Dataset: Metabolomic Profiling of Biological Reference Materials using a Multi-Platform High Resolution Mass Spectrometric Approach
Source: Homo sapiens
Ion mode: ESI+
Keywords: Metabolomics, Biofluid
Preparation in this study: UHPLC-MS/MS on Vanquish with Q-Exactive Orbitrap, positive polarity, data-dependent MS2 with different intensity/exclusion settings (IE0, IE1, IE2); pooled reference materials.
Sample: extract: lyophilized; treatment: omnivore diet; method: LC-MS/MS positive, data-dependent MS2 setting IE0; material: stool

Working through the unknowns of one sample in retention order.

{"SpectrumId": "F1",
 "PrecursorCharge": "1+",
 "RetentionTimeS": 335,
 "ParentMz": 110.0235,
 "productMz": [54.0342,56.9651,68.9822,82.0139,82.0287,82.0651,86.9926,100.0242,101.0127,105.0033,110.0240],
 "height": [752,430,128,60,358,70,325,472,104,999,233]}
Losses from the precursor: CO to 82.0287. Fragments with one fitting formula: 82.0287 C4H4NO+, 54.0342 C3H4N+.

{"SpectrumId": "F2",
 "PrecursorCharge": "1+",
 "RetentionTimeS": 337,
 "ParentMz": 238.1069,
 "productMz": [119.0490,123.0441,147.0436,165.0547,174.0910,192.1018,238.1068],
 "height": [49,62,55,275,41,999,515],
 "ion": ["C8H7O+","C7H7O2+","C9H7O2+ loss of C3H9NO2","C9H9O3+ loss of C3H7NO","C11H12NO+ loss of CH2O2 + H2O","C11H14NO2+ loss of CH2O2","C12H16NO4+ precursor"]}
Tentatively 3-(4-hydroxyphenyl)-2-(2-oxopropylamino)propanoic acid, CC(=O)CNC(Cc1ccc(O)cc1)C(=O)O or a related isomer (C12H15NO4, [M+H]+). Class: Carboxylic acids and derivatives. Confidence 0.52.
Structure candidates for C12H15NO4 [M+H]+, most likely first: 3-(4-hydroxyphenyl)-2-(2-oxopropylamino)propanoic acid, CC(=O)CNC(Cc1ccc(O)cc1)C(=O)O, p=0.44; not listed, p=0.56

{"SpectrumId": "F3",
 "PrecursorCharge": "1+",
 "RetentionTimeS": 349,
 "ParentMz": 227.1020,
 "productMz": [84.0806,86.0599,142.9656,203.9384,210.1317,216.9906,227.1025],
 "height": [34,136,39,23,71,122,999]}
Best ion formula, uncertain: C10H15N2O4+.

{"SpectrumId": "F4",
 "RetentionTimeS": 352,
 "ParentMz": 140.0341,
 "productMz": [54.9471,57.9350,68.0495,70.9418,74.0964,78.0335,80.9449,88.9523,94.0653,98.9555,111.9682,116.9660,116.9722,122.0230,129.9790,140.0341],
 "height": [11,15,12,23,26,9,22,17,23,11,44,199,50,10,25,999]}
Best ion formula, uncertain: C6H6NO3+.

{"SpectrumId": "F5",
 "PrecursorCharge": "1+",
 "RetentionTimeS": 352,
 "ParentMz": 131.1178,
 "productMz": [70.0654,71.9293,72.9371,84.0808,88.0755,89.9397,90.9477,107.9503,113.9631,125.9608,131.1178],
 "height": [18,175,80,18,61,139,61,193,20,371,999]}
The ion is C6H15N2O+.

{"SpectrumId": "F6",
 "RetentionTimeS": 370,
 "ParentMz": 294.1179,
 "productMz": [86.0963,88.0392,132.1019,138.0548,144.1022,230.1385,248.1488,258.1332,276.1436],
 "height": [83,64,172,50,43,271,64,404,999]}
Best ion formula, uncertain: C11H20NO8+. Much of the strong signal is not assigned to this ion.

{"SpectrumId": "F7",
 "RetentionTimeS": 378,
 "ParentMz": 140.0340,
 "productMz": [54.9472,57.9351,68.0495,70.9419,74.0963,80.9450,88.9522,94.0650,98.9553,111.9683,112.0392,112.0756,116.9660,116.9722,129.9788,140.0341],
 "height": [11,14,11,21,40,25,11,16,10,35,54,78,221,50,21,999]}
Best ion formula, uncertain: C6H6NO3+.

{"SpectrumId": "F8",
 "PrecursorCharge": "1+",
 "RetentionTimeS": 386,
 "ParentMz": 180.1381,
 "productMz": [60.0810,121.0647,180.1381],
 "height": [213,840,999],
 "ion": ["C3H10N+ protonated trimethylamine","C8H9O+ from *CCc1ccc(O)cc1","C11H18NO+ precursor"]}
Likely Candicine, C[N+](C)(C)CCc1ccc(O)cc1 (C11H18NO, [M]+). Confidence 0.88.
Structure candidates for C11H18NO [M]+, most likely first: Candicine, C[N+](C)(C)CCc1ccc(O)cc1, p=0.88; not listed, p=0.12

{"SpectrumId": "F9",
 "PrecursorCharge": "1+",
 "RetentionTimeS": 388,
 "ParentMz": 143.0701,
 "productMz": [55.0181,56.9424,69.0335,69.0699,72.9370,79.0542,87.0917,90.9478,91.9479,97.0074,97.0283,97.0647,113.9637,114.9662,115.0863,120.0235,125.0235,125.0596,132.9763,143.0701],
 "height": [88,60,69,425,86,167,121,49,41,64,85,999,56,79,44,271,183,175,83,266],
 "ion": ["C3H3O+ loss of C4H8O2","","C4H5O+ loss of C3H6O2","C5H9+ loss of C2H2O3","","C6H7+ loss of CH2O2 + H2O","","","","","C5H5O2+ loss of C2H6O","C6H9O+ loss of CH2O2","","","","","","C7H9O2+ loss of H2O","","C7H11O3+ precursor"]}
C7H11O3+; most likely C7H10O3 as [M+H]+. No structure assigned. Confidence 0.74.

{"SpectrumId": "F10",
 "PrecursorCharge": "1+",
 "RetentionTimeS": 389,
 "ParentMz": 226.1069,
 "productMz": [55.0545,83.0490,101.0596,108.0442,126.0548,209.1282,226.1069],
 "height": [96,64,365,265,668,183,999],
 "ion": ["C4H7+","C5H7O+","C5H9O2+","C6H6NO+","C6H8NO2+","","C11H16NO4+ precursor"]}
C11H16NO4+; most likely C11H15NO4 as [M+H]+. No structure assigned. Confidence 0.84.

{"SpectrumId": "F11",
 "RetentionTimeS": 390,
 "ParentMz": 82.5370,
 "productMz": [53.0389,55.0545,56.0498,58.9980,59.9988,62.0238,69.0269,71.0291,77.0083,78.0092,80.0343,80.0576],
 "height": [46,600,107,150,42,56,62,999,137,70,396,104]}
No confident match or formula.

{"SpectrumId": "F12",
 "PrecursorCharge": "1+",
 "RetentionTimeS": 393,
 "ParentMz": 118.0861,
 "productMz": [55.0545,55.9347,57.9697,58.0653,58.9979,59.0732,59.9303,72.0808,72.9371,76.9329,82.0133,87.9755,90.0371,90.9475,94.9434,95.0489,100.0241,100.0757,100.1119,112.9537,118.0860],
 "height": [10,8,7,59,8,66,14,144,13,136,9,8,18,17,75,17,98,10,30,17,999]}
The ion is C5H12NO2+.

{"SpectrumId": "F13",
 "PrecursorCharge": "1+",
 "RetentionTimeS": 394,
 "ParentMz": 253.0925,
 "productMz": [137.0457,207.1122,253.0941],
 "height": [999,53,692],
 "ion": ["C5H5N4O+","","C10H13N4O4+ precursor"]}
Tentatively Deoxyinosine, O=c1[nH]cnc2c1ncn2C1CC(O)C(CO)O1 or a related isomer (C10H12N4O4, [M+H]+). Confidence 0.52.
Structure candidates for C10H12N4O4 [M+H]+, most likely first: Deoxyinosine, O=c1[nH]cnc2c1ncn2C1CC(O)C(CO)O1, p=0.18; O=c1[nH]cnc2c1ncn2C1COC(CO)C1O, p=0.03; not listed, p=0.79

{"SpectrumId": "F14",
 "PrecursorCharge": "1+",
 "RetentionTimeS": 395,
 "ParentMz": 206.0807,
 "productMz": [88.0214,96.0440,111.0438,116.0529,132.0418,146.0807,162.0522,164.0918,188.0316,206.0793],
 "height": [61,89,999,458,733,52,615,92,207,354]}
Fragments with one fitting formula: 111.0438 C6H7O2+, 96.0440 C5H6NO+.

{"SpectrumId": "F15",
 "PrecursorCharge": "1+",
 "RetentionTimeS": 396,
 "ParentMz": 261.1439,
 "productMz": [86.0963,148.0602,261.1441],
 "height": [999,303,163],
 "ion": ["C5H12N+","C5H10NO4+","C11H21N2O5+ precursor"]}
Likely Leu-Glu, CC(C)CC(N)C(=O)NC(CCC(=O)O)C(=O)O or a close isomer (C11H20N2O5, [M+H]+). Class: Carboxylic acids and derivatives. Confidence 0.88.
Structure candidates for C11H20N2O5 [M+H]+, most likely first: Leu-Glu, CC(C)CC(N)C(=O)NC(CCC(=O)O)C(=O)O, p=0.88; not listed, p=0.12

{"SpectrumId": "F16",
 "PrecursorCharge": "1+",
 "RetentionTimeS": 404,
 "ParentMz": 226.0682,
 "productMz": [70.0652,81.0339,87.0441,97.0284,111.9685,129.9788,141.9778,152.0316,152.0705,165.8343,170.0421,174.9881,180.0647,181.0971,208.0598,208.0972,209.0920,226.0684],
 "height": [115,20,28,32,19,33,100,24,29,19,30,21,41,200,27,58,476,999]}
The ion is C8H13NNaO5+. This ion alone may not settle the call.

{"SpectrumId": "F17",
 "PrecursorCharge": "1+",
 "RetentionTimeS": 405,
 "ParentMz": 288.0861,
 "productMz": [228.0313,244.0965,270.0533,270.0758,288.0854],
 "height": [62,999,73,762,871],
 "ion": ["","C14H14NO3+ loss of CO2","","C15H12NO4+ loss of H2O","C15H14NO5+ precursor"]}
C15H14NO5+; most likely C15H13NO5 as [M+H]+. No structure assigned. Confidence 0.84.

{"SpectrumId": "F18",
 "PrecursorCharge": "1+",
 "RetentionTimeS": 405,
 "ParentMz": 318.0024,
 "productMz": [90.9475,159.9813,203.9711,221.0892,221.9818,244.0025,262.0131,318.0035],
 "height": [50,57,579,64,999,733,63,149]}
Likely iron adduct ion: FeC10H14O8+. Confidence 0.64.

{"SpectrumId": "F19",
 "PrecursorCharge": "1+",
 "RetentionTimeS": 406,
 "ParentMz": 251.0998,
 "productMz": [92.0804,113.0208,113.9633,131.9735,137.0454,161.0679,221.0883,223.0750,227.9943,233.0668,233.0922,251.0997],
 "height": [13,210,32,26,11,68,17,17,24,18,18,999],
 "ion": ["","C3H6NaO3+","","","","C7H10N2NaO+ loss of C3H6O3","","","","","","C10H16N2NaO4+ precursor"]}
Best ion formula, uncertain: C10H16N2NaO4+. Confidence 0.71.
